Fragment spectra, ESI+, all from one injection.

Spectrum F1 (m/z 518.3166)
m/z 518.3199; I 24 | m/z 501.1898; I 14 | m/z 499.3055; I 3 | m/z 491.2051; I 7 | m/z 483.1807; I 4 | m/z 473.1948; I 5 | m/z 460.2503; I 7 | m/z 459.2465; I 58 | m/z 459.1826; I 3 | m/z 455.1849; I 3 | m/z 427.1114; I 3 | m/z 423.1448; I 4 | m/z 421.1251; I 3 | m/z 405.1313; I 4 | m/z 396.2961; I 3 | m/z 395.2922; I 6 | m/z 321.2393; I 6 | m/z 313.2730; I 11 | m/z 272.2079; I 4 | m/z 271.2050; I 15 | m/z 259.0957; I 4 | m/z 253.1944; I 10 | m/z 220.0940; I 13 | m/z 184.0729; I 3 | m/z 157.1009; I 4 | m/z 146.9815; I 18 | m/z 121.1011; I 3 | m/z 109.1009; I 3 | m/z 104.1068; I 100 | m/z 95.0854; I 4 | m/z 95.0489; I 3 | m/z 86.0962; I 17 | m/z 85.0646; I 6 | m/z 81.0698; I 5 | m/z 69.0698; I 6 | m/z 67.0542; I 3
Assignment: Ion formula probably C22H48NO12+. The call may need more than this one scan. Observed at 6.5 min.
Annotated peaks: 518.3199: C22H48NO12+ (precursor); 313.2730: C19H37O3+; 271.2050: C19H27O+; 253.1944: C19H25+; 157.1009: C12H13+; 85.0646: C5H9O+; 81.0698: C6H9+; 69.0698: C5H9+

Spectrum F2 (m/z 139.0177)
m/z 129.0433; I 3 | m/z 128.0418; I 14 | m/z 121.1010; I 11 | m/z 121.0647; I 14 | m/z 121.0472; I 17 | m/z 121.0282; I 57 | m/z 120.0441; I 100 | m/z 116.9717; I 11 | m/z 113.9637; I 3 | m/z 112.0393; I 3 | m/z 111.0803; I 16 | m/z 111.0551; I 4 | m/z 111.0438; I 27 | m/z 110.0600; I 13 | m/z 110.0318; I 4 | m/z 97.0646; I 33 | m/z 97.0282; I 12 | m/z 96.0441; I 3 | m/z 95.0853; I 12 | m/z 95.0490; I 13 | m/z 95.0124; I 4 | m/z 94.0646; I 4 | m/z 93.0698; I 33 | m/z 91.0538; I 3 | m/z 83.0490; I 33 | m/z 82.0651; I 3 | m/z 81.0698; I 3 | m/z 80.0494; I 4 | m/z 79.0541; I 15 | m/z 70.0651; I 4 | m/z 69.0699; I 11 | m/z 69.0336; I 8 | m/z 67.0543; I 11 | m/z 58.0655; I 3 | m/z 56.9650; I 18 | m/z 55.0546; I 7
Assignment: Reads as calcium adduct ion (CaC4H7N2O+). This scan alone may not settle the call. Observed at 6.5 min.

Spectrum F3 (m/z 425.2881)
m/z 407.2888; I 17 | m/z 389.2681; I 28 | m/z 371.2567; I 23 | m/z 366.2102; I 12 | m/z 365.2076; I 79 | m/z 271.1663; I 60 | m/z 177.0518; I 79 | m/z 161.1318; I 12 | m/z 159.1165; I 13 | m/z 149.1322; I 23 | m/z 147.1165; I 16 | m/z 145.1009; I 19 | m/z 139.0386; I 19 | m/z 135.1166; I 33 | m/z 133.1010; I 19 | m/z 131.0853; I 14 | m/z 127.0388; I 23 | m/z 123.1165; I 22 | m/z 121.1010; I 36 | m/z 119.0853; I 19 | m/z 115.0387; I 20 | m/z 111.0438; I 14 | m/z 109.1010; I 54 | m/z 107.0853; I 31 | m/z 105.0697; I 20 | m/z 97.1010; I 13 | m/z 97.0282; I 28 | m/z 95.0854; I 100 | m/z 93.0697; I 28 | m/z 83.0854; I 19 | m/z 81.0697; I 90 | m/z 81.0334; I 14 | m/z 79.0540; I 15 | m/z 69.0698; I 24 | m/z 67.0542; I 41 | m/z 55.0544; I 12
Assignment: Ion C24H41O6+, likely [M+H]+ of C24H40O6; structure open. Observed at 6.5 min.
Chance of each structure for C24H40O6 [M+H]+: 0.20 AKML B, CC1CCCC=CCCCCCCCCC(O)C(O)C2OC2C(O)CC=CC(=O)O1; 0.80 something else
Annotated peaks: 389.2681: C24H37O4+ loss of 2 H2O; 371.2567: C24H35O3+ loss of 3 H2O; 161.1318: C12H17+; 159.1165: C12H15+; 149.1322: C11H17+; 147.1165: C11H15+; 145.1009: C11H13+; 139.0386: C7H7O3+; 135.1166: C10H15+; 133.1010: C10H13+; 131.0853: C10H11+; 127.0388: C6H7O3+; 123.1165: C9H15+; 121.1010: C9H13+; 119.0853: C9H11+; 115.0387: C5H7O3+; 111.0438: C6H7O2+; 109.1010: C8H13+; 107.0853: C8H11+; 105.0697: C8H9+; 97.1010: C7H13+; 97.0282: C5H5O2+; 95.0854: C7H11+; 93.0697: C7H9+; 83.0854: C6H11+; 81.0697: C6H9+; 81.0334: C5H5O+; 79.0540: C6H7+; 69.0698: C5H9+; 67.0542: C5H7+; 55.0544: C4H7+

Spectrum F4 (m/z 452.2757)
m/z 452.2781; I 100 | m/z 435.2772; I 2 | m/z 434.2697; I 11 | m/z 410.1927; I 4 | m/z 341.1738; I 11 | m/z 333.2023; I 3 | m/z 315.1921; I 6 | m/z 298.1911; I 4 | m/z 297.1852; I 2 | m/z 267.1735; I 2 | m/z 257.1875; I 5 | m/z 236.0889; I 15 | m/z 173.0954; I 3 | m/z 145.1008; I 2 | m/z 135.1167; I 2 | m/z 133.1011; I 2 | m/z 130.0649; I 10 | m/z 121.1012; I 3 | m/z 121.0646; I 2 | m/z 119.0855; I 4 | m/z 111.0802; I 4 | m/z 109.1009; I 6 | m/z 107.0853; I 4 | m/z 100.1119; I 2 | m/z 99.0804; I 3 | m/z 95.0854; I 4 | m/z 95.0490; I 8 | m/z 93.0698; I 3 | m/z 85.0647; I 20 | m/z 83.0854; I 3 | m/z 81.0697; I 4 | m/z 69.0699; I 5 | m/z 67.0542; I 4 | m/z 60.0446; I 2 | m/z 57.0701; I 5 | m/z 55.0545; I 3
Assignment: Ion C26H39NNaO4+, likely [M+Na]+ of C26H39NO4; structure open. This scan alone may not settle the call. Observed at 6.6 min.
Annotated peaks: 452.2781: C26H39NNaO4+ (precursor); 341.1738: C21H25O4+; 333.2023: C18H30NaO4+; 315.1921: C18H28NaO3+; 298.1911: C20H26O2+•; 297.1852: C20H25O2+; 267.1735: C19H23O+; 257.1875: C16H26NaO+; 236.0889: C10H15NNaO4+; 173.0954: C12H13O+; 145.1008: C11H13+; 135.1167: C10H15+; 133.1011: C10H13+; 130.0649: C9H8N+; 121.1012: C9H13+; 121.0646: C8H9O+; 119.0855: C9H11+; 111.0802: C7H11O+; 109.1009: C8H13+; 107.0853: C8H11+; 100.1119: C6H14N+; 99.0804: C6H11O+; 95.0854: C7H11+; 95.0490: C6H7O+; 93.0698: C7H9+; 85.0647: C5H9O+; 83.0854: C6H11+; 81.0697: C6H9+; 69.0699: C5H9+; 67.0542: C5H7+; 60.0446: C2H6NO+; 57.0701: C4H9+; 55.0545: C4H7+

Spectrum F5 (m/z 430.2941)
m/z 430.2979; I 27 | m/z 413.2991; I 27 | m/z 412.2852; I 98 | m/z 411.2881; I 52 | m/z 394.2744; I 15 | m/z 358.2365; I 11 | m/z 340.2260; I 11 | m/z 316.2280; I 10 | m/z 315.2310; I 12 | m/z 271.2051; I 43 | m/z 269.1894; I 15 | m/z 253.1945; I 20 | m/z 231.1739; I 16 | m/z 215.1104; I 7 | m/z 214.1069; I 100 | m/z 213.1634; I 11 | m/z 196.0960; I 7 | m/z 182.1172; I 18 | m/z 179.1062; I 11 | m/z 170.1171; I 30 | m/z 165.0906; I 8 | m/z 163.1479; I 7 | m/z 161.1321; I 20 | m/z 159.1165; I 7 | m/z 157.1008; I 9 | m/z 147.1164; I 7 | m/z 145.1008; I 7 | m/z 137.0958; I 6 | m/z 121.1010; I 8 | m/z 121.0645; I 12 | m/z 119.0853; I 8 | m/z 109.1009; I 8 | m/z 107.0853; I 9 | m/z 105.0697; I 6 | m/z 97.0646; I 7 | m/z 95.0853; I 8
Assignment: [M+H]+ of C26H39NO4; best candidate, uncertain: CCC(C)c1c(O)c(C(=O)C2C3C(C)CC(C)CC3C=CC2C2(C)OC2C)c(O)n1C. Observed at 6.6 min.
Chance of each structure for C26H39NO4 [M+H]+: 0.55 CCC(C)c1c(O)c(C(=O)C2C3C(C)CC(C)CC3C=CC2C2(C)OC2C)c(O)n1C; 0.06 C=C(C(C)O)C1C=CC2CC(C)CC(C)C2C1C(O)=C1C(=O)C(C(C)CC)N(C)C1=O; 0.05 CC1=CC2CC(C)CC(C)C2C(C(=O)C2=C(O)C(C(C)C)N(C)C2=O)C1C1(C)OC1C; 0.03 CC(C)CC1C(=O)C(=C(O)C2C3C(C)CC(C)CC3C=CC2C2(C)OC2C)C(=O)N1C; 0.31 something else
Annotated peaks: 430.2979: C26H40NO4+ (precursor); 412.2852: C26H38NO3+ loss of H2O; 394.2744: C26H36NO2+ loss of 2 H2O; 358.2365: C22H32NO3+ loss of C4H8O; 340.2260: C22H30NO2+ loss of C4H10O2; 315.2310: C21H31O2+; 271.2051: C19H27O+; 269.1894: C19H25O+; 253.1945: C19H25+; 231.1739: C16H23O+; 214.1069: C10H16NO4+; 213.1634: C16H21+; 196.0960: C10H14NO3+; 182.1172: C10H16NO2+; 179.1062: C11H15O2+; 170.1171: C9H16NO2+; 165.0906: C10H13O2+; 163.1479: C12H19+; 161.1321: C12H17+; 159.1165: C12H15+; 157.1008: C12H13+; 147.1164: C11H15+; 145.1008: C11H13+; 137.0958: C9H13O+; 121.1010: C9H13+; 121.0645: C8H9O+; 119.0853: C9H11+; 109.1009: C8H13+; 107.0853: C8H11+; 105.0697: C8H9+; 97.0646: C6H9O+; 95.0853: C7H11+

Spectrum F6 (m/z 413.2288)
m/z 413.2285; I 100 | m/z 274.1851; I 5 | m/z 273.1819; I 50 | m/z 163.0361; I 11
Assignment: [M+Na]+ of C23H34O5; a weak lead is Tricycloalternarene D, CC(=O)COC(C)CCCC(C)C1=CCC2(C)OC3=C(CC12)C(=O)C(O)CC3 or something close to it. Observed at 6.6 min.
Chance of each structure for C23H34O5 [M+Na]+: 0.42 Tricycloalternarene D, CC(=O)COC(C)CCCC(C)C1=CCC2(C)OC3=C(CC12)C(=O)C(O)CC3; 0.10 CC(=O)OCC(C)CCCC(C)C1=CCC2(C)OC3=C(CC12)C(=O)C(O)CC3; 0.48 something else
Annotated peaks: 413.2285: C23H34NaO5+ (precursor); 273.1819: C16H26NaO2+; 163.0361: C7H8NaO3+

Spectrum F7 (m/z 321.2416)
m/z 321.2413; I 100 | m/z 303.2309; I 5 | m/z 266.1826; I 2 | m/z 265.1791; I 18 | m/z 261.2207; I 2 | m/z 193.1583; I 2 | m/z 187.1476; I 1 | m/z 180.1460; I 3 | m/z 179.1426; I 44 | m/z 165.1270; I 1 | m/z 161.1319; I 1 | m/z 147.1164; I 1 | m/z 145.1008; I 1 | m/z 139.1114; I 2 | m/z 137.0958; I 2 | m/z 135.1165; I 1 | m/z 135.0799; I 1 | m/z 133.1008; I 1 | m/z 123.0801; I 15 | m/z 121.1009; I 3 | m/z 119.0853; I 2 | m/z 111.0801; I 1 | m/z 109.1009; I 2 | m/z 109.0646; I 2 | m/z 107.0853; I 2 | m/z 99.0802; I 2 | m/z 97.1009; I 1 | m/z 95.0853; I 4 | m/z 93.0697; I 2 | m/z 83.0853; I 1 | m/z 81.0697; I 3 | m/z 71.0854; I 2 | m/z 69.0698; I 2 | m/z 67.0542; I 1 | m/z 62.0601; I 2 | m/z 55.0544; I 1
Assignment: A weak lead: FA 20:4;O, C20H32O3, [M+H]+. Observed at 6.6 min.
Annotated peaks: 321.2413: C20H33O3+ (precursor); 303.2309: C20H31O2+ loss of H2O; 265.1791: C16H25O3+ loss of C4H8; 179.1426: C12H19O+; 137.0958: C9H13O+; 123.0801: C8H11O+; 121.1009: C9H13+; 119.0853: C9H11+; 109.1009: C8H13+; 109.0646: C7H9O+; 107.0853: C8H11+; 99.0802: C6H11O+; 95.0853: C7H11+; 93.0697: C7H9+; 81.0697: C6H9+; 71.0854: C5H11+; 69.0698: C5H9+

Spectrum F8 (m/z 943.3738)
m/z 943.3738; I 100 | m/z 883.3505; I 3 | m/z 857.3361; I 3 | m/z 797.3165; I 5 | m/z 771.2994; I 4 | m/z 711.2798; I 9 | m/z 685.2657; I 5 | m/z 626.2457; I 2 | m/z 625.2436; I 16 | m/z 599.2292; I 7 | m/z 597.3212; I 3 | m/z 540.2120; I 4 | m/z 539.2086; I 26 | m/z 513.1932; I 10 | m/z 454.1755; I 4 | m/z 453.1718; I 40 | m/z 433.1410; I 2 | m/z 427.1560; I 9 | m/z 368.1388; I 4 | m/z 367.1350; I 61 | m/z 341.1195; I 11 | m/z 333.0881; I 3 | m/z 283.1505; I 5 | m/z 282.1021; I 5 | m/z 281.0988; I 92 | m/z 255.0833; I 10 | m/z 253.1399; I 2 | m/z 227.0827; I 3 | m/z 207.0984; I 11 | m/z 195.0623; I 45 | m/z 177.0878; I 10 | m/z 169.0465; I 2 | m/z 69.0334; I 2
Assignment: Ion C42H64NaO22+, likely [M+Na]+ of C42H64O22; structure open. Observed at 6.6 min.
Chance of each structure for C42H64O22 [M+Na]+: 0.18 CC(=O)OC(C)CC(=O)OC(C)CC(=O)OC(C)CC(=O)OC(C)CC(=O)OC(C)CC(=O)OC(C)CC(=O)OC(C)CC(=O)OC(C)CC(=O)OC(C)CC(=O)OC(C)CC(=O)O (in silico); 0.82 something else
Annotated peaks: 943.3738: C42H64NaO22+ (precursor); 797.3165: C36H54NaO18+; 711.2798: C32H48NaO16+; 685.2657: C30H46NaO16+; 625.2436: C28H42NaO14+; 599.2292: C26H40NaO14+; 539.2086: C24H36NaO12+; 513.1932: C22H34NaO12+; 453.1718: C20H30NaO10+; 427.1560: C18H28NaO10+; 367.1350: C16H24NaO8+; 341.1195: C14H22NaO8+; 283.1505: C13H24NaO5+; 281.0988: C12H18NaO6+; 255.0833: C10H16NaO6+; 207.0984: C10H16NaO3+; 195.0623: C8H12NaO4+; 177.0878: C9H14NaO2+

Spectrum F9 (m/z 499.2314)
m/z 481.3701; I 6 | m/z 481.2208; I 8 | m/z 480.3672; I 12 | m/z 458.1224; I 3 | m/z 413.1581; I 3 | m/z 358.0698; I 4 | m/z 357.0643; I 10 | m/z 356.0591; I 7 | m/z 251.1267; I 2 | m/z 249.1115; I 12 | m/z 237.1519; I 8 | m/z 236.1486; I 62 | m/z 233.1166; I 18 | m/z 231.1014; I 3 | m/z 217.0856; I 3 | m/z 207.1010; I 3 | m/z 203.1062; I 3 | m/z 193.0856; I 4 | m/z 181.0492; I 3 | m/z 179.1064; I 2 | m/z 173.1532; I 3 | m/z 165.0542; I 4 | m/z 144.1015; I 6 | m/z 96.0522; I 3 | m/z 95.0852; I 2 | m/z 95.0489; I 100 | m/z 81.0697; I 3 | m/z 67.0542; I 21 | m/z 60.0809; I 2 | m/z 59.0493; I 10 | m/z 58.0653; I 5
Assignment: Ion C28H35O8+, likely [M+H]+ of C28H34O8; structure open. Observed at 6.6 min.
Chance of each structure for C28H34O8 [M+H]+: 0.16 Bisvertinol, CC=CC=CC(=O)C1=C(O)C2(C)C3C(C(=O)C=CC=CC)=C(O)C(C)=C(O)C3(C)OC2(O)C(C)(O)C1; 0.07 CC=CC=CC(O)=C1CC2(C)C3C(=C(O)C=CC=CC)C(O)=C(C)C(=O)C3(C)OC2(O)C(C)(O)C1=O; 0.05 CC=CC=CC(O)=C1C(=O)C(C)=C(O)C2(C)OC3(O)C(C)(O)CC4=C(OC(C=CC)CC4=O)C3(C)C12; 0.04 CC=CC=CC(=O)C1C(=O)C2(C)C(=O)C(C)(O)C1C(C1(C)OC(=O)C(C)C1=O)C2C(=O)CCC=CC; 0.68 something else
Annotated peaks: 481.2208: C28H33O7+ loss of H2O; 249.1115: C14H17O4+; 233.1166: C14H17O3+; 95.0489: C6H7O+; 67.0542: C5H7+; 59.0493: C3H7O+

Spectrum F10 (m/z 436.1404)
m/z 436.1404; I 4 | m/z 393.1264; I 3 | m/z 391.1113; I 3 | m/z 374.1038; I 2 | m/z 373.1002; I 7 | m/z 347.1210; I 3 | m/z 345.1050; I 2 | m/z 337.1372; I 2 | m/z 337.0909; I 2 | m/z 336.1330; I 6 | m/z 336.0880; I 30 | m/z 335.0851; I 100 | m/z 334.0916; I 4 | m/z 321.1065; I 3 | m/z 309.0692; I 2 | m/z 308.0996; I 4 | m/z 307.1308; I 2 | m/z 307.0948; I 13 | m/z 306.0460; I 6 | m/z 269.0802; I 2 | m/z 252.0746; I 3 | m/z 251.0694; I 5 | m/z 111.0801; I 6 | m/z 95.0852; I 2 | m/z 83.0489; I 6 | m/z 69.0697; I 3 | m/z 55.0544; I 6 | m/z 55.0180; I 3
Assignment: Small ions: 111.0801 C7H11O+, 83.0489 C5H7O+, 55.0544 C4H7+. Observed at 6.6 min.

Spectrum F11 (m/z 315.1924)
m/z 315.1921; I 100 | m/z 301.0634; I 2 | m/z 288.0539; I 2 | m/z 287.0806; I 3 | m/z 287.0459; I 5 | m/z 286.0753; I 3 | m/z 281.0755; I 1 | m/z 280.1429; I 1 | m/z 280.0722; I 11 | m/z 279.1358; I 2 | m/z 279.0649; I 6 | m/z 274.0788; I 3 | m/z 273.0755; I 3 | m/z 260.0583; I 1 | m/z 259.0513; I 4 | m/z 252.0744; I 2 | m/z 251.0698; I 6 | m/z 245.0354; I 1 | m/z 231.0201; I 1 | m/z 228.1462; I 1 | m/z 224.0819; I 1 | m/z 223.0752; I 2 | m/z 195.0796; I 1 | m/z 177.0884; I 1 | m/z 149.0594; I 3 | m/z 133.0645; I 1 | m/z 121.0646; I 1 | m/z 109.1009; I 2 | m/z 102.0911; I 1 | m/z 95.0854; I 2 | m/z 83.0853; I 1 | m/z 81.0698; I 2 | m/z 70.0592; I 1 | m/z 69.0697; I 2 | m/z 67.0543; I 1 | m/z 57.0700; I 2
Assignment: Ion formula probably C18H28NaO3+. This scan alone may not settle the call. Observed at 6.6 min.

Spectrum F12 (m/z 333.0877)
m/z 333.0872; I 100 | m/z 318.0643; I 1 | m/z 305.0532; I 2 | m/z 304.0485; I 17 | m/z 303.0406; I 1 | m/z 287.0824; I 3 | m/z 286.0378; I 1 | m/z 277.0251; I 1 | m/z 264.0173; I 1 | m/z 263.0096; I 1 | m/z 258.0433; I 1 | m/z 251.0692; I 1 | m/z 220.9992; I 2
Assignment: Reads as metal adduct ion. Observed at 6.6 min.

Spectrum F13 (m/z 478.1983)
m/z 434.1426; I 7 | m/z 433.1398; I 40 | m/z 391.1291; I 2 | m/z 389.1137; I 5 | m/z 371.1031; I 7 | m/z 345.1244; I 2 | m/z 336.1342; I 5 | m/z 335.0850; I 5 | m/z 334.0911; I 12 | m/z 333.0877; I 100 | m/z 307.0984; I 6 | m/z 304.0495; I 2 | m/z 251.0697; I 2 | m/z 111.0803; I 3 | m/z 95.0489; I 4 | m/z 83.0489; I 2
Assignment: Neutral losses: C2H7N to 433.1398. Ranked ion formulas (unconfirmed): C24H33NO7P+ 0.40. Observed at 6.6 min.

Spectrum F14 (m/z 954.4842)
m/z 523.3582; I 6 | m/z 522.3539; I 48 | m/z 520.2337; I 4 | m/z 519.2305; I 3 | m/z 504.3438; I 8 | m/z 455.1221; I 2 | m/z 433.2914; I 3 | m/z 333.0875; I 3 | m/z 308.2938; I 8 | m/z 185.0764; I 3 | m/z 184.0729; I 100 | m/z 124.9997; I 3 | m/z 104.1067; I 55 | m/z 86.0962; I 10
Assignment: Small ions: 104.1067 C5H14NO+, 86.0962 C5H12N+. Possible markers: 104.1067 (choline). Observed at 6.6 min.

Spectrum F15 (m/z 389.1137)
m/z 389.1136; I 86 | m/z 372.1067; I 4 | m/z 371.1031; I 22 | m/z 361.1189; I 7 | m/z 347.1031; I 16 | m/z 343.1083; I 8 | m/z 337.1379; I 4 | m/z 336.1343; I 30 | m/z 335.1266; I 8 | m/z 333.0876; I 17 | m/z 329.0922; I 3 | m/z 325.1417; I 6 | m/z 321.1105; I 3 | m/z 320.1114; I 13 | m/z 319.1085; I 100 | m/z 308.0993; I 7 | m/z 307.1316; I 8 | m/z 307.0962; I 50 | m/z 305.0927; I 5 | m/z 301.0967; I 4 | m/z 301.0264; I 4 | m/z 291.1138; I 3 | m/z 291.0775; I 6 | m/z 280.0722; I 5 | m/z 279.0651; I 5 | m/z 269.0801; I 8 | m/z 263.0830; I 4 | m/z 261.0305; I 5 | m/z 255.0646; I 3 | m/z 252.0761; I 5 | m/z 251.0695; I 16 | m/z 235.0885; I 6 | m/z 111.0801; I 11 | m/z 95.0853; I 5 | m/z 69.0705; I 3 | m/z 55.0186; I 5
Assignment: Ion C21H22ClO5+, likely [M+H]+ of C21H21ClO5; structure open. Observed at 6.7 min.
Annotated peaks: 389.1136: C21H22ClO5+ (precursor); 371.1031: C21H20ClO4+ loss of H2O; 361.1189: C20H22ClO4+ loss of CO; 347.1031: C19H20ClO4+ loss of C2H2O; 343.1083: C20H20ClO3+ loss of CH2O2; 336.1343: C21H20O4+•; 335.1266: C21H19O4+ loss of H3ClO; 333.0876: C18H18ClO4+ loss of C3H4O; 325.1417: C20H21O4+ loss of CHClO; 319.1085: C18H20ClO3+ loss of C3H2O2; 307.1316: C20H19O3+ loss of CH3ClO2; 307.0962: C19H15O4+ loss of C2H7ClO; 305.0927: C17H18ClO3+ loss of C4H4O2; 291.0775: C16H16ClO3+ loss of C5H6O2; 269.0801: C16H13O4+; 263.0830: C15H16ClO2+; 261.0305: C14H10ClO3+; 251.0695: C16H11O3+; 235.0885: C14H16ClO+; 111.0801: C7H11O+; 95.0853: C7H11+; 55.0186: C3H3O+

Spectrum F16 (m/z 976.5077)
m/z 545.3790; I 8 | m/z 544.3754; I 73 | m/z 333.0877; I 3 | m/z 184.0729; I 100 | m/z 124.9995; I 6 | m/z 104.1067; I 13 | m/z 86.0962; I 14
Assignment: Small ions: 104.1067 C5H14NO+, 86.0962 C5H12N+. Observed at 6.7 min.

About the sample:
Instrument: Q Exactive
Run type: pooled QC
Method: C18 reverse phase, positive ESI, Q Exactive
Dataset: Chemical and Genetic Fungal Diversity
